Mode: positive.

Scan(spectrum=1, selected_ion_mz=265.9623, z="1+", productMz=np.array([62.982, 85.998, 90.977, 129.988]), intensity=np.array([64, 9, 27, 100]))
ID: Likely inorganic or metal-containing ion. tR 12.3 min.

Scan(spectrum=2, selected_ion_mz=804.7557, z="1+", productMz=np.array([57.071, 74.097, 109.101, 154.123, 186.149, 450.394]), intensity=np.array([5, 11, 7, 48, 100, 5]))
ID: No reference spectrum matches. No formula scored well. By mass alone: 154.123 C9H16NO+, 109.101 C8H13+, 74.097 C4H12N+. tR 11.9 min.

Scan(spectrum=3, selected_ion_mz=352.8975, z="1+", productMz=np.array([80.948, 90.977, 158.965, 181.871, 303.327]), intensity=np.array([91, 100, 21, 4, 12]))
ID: Likely inorganic or metal-containing ion. tR 12.3 min.

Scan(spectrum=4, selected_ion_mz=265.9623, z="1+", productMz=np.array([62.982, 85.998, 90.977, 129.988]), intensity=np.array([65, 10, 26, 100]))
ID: Likely inorganic or metal-containing ion. tR 11.9 min.

Scan(spectrum=5, selected_ion_mz=464.4311, z="1+", productMz=np.array([54.948, 57.070, 74.097, 89.957, 106.142, 219.823, 219.848, 294.275, 303.330, 357.147, 357.377]), intensity=np.array([6, 13, 100, 6, 5, 8, 16, 5, 5, 11, 5]), ion=["", "C4H9+", "", "", "", "", "", "", "", "", ""])
ID: Composition C26H58NO5+; not identified further. Class: Organooxygen compounds. This scan alone may not settle the call. tR 12.1 min.

Scan(spectrum=6, selected_ion_mz=213.0870, z="1+", productMz=np.array([73.029, 141.066, 167.080, 213.087]), intensity=np.array([100, 70, 5, 51]), ion=["C3H5O2+ loss of C6H8N2O2", "C6H9N2O2+ loss of C3H4O2", "", "C9H13N2O4+ precursor"])
ID: C9H13N2O4+; most likely C9H12N2O4 as [M+H]+. No structure assigned. tR 12.2 min.
Candidates for C9H12N2O4 [M+H]+, with the chance of each: 3-[3-(2-carboxyethyl)imidazol-3-ium-1-yl]propanoic acid, O=C([O-])CC[n+]1ccn(CCC(=O)O)c1 15% | not listed 85%

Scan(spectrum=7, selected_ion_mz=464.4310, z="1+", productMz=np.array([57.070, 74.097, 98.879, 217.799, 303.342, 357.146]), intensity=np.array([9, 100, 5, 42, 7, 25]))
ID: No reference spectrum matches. No formula scored well. By mass alone: 74.097 C4H12N+, 57.070 C4H9+. tR 12.2 min.

Scan(spectrum=8, selected_ion_mz=213.0871, z="1+", productMz=np.array([73.029, 141.066, 213.087]), intensity=np.array([100, 71, 45]), ion=["C3H5O2+ loss of C6H8N2O2", "C6H9N2O2+ loss of C3H4O2", "C9H13N2O4+ precursor"])
ID: C9H13N2O4+; most likely C9H12N2O4 as [M+H]+. No structure assigned. tR 12.0 min.
Candidates for C9H12N2O4 [M+H]+, with the chance of each: 3-[3-(2-carboxyethyl)imidazol-3-ium-1-yl]propanoic acid, O=C([O-])CC[n+]1ccn(CCC(=O)O)c1 15% | not listed 85%

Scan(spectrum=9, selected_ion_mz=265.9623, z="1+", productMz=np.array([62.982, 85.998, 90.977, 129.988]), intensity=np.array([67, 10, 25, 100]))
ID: Likely inorganic or metal-containing ion. tR 12.1 min.

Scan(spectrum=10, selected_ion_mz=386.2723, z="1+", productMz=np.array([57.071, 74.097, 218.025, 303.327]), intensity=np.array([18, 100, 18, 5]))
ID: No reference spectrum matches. Tentative formulas, best first: C21H40NO3S+ 0.64. Top candidate: [M+H]+ of C21H39NO3S. If C21H40NO3S+: main product ions: 74.097 C4H12N+, 57.071 C4H9+. tR 12.3 min.

Scan(spectrum=11, selected_ion_mz=174.1278, z="1+", productMz=np.array([53.004, 73.029, 102.092, 116.875, 118.065, 122.089, 131.073, 132.081, 144.080, 145.088, 158.097, 159.104, 174.128]), intensity=np.array([2, 13, 13, 2, 8, 2, 3, 23, 3, 5, 3, 6, 100]), ion=["", "", "", "", "C8H8N+ loss of C4H8", "", "C9H9N+•", "C9H10N+ loss of C3H6", "C10H10N+ loss of C2H6", "C10H11N+•", "C11H12N+ loss of CH4", "C11H13N+•", "C12H16N+ precursor"])
ID: [M+H]+ of C12H15N, probably 2,2,4-Trimethyl-1,2-dihydroquinoline, CC1=CC(C)(C)Nc2ccccc21. Class: Quinolines and derivatives. tR 12.0 min.
Candidates for C12H15N [M+H]+, with the chance of each: 2,2,4-Trimethyl-1,2-dihydroquinoline, CC1=CC(C)(C)Nc2ccccc21 75% | not listed 25%

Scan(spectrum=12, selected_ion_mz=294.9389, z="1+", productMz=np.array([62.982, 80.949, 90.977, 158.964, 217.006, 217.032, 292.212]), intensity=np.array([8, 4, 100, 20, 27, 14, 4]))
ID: Likely inorganic or metal-containing ion. tR 12.3 min.

Scan(spectrum=13, selected_ion_mz=464.4312, z="1+", productMz=np.array([57.071, 74.097, 119.146, 244.088, 303.340, 325.146, 337.272, 347.360, 357.147]), intensity=np.array([13, 100, 5, 5, 7, 5, 5, 5, 10]), ion=["C4H9+", "", "", "", "", "", "", "", ""])
ID: Composition C26H58NO5+; not identified further. Class: Organooxygen compounds. This scan alone may not settle the call. tR 12.0 min.

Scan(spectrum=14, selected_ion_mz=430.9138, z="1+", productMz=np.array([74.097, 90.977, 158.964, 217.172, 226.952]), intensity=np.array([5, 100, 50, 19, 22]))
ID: Likely salt cluster ion: C6H6O12Na7+. tR 12.0 min.

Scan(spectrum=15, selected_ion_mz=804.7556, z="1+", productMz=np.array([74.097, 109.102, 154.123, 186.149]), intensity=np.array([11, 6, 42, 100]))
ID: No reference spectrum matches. No formula scored well. By mass alone: 154.123 C9H16NO+, 109.102 C8H13+, 74.097 C4H12N+. tR 12.1 min.

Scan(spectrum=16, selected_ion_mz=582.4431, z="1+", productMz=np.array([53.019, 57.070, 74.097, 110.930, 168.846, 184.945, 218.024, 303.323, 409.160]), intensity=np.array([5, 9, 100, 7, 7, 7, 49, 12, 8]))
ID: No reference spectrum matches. No formula scored well. By mass alone: 74.097 C4H12N+, 57.070 C4H9+. tR 12.2 min.

Scan(spectrum=17, selected_ion_mz=174.1278, z="1+", productMz=np.array([73.029, 84.081, 102.092, 118.065, 132.081, 145.090, 159.104, 174.128]), intensity=np.array([14, 3, 12, 5, 20, 5, 4, 100]), ion=["", "C5H10N+ loss of C7H6", "", "C8H8N+ loss of C4H8", "C9H10N+ loss of C3H6", "C10H11N+•", "", "C12H16N+ precursor"])
ID: [M+H]+ of C12H15N, probably 2,2,4-Trimethyl-1,2-dihydroquinoline, CC1=CC(C)(C)Nc2ccccc21. Class: Quinolines and derivatives. tR 11.9 min.
Candidates for C12H15N [M+H]+, with the chance of each: 2,2,4-Trimethyl-1,2-dihydroquinoline, CC1=CC(C)(C)Nc2ccccc21 76% | not listed 24%

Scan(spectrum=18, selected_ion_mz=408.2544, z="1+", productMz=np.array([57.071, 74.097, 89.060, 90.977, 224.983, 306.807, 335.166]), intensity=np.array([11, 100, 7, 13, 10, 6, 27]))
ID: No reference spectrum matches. No formula scored well. By mass alone: 89.060 C4H9O2+, 74.097 C4H12N+. tR 12.0 min.

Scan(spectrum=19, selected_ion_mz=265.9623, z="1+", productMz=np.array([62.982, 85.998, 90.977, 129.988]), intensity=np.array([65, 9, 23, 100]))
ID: Likely inorganic or metal-containing ion. tR 12.0 min.

Scan(spectrum=20, selected_ion_mz=174.1278, z="1+", productMz=np.array([68.911, 73.029, 102.092, 103.893, 118.065, 128.107, 131.073, 132.081, 144.080, 145.088, 146.096, 159.105, 174.128]), intensity=np.array([2, 12, 9, 2, 6, 2, 2, 24, 3, 5, 2, 7, 100]), ion=["", "", "", "", "C8H8N+ loss of C4H8", "", "C9H9N+•", "C9H10N+ loss of C3H6", "C10H10N+ loss of C2H6", "C10H11N+•", "C10H12N+ loss of C2H4", "C11H13N+•", "C12H16N+ precursor"])
ID: Best ion formula, uncertain: C12H16N+. This spectrum alone may not be enough to confirm it. tR 12.1 min.
Candidates for C12H15N [M+H]+, with the chance of each: 2,2,4-Trimethyl-1,2-dihydroquinoline, CC1=CC(C)(C)Nc2ccccc21 54% | not listed 46%

Scan(spectrum=21, selected_ion_mz=174.1278, z="1+", productMz=np.array([73.029, 102.092, 118.065, 127.097, 132.081, 144.081, 145.089, 146.097, 158.097, 159.104, 174.128]), intensity=np.array([10, 12, 5, 2, 20, 2, 3, 2, 3, 7, 100]), ion=["", "", "C8H8N+ loss of C4H8", "", "C9H10N+ loss of C3H6", "C10H10N+ loss of C2H6", "C10H11N+•", "C10H12N+ loss of C2H4", "C11H12N+ loss of CH4", "C11H13N+•", "C12H16N+ precursor"])
ID: [M+H]+ of C12H15N, probably 2,2,4-Trimethyl-1,2-dihydroquinoline, CC1=CC(C)(C)Nc2ccccc21. Class: Quinolines and derivatives. tR 12.2 min.
Candidates for C12H15N [M+H]+, with the chance of each: 2,2,4-Trimethyl-1,2-dihydroquinoline, CC1=CC(C)(C)Nc2ccccc21 76% | not listed 24%

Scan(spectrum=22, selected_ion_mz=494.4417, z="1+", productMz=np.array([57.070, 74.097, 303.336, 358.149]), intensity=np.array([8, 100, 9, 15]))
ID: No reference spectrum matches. No formula scored well. By mass alone: 74.097 C4H12N+, 57.070 C4H9+. tR 12.2 min.

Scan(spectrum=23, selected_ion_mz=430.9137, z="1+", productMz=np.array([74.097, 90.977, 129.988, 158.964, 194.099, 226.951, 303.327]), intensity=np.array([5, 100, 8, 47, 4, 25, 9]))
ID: Likely salt cluster ion: C6H6O12Na7+. tR 11.8 min.

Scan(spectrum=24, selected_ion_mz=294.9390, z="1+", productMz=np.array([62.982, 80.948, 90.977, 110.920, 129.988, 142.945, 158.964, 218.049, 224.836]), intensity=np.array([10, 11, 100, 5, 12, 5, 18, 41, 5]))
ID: Likely inorganic or metal-containing ion. tR 12.1 min.

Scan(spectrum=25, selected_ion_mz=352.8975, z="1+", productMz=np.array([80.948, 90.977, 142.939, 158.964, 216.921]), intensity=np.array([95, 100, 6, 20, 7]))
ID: Likely inorganic or metal-containing ion. tR 12.2 min.

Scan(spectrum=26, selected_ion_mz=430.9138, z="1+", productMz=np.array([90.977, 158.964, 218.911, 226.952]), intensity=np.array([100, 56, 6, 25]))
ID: Likely salt cluster ion: C6H6O12Na7+. tR 12.1 min.

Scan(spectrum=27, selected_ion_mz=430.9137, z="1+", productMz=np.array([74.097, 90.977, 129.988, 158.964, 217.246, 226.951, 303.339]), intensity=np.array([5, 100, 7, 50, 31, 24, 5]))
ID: Likely salt cluster ion: C6H6O12Na7+. tR 11.9 min.

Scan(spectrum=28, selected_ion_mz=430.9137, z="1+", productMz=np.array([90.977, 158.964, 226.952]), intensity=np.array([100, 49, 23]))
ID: Likely salt cluster ion: C6H6O12Na7+. tR 12.2 min.

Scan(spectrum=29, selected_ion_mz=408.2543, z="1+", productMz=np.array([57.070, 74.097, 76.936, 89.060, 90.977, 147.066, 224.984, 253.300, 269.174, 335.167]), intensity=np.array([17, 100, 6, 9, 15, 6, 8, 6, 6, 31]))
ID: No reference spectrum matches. No formula scored well. By mass alone: 147.066 C6H11O4+, 89.060 C4H9O2+, 74.097 C4H12N+, 57.070 C4H9+. tR 12.1 min.

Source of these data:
Source given for the study: environmental samples
Mass spectrometer: Q Exactive
This injection: material: seawater dissolved organic matter (PPL extract); setting: CTD cast seawater; method: LC-MS/MS positive mode, Q Exactive
Title: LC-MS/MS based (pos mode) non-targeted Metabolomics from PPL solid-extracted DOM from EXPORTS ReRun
